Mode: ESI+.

dict(title="S1", precursor=305.1497, peaks=[(93.070, 19), (95.049, 18), (105.070, 21), (107.086, 20), (109.065, 19), (123.080, 23), (135.080, 18), (137.060, 21), (143.086, 23), (145.101, 33), (157.101, 25), (161.096, 18), (171.080, 23), (171.117, 27), (173.096, 25), (187.112, 23), (189.126, 21), (199.075, 19), (199.109, 20), (203.107, 20), (207.138, 18), (213.103, 70, "C13H13N2O+ (loss of C3H8O3)"), (213.128, 26), (214.110, 107, "C13H14N2O+•"), (216.138, 21), (217.121, 20), (241.120, 27), (245.128, 26), (259.101, 21), (259.138, 27), (269.121, 19), (273.124, 857, "C15H17N2O3+ (loss of CH4O)"), (287.101, 41), (287.138, 120, "C16H19N2O3+ (loss of H2O)"), (288.089, 23), (305.151, 1000, "C16H21N2O4+ (precursor)")])
ID: Ion formula probably C16H21N2O4+. A better scan would help confirm this. Elutes at 3.7 min.

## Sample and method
Source given for the study: environmental samples
Acquired on: Q Exactive
Study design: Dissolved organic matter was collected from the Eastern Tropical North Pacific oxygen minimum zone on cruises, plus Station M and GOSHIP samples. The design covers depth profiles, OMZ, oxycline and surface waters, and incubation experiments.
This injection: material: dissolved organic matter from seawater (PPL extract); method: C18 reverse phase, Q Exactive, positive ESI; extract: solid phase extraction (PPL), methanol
Dataset: Lab ETNP 2017 and 2018
Accession: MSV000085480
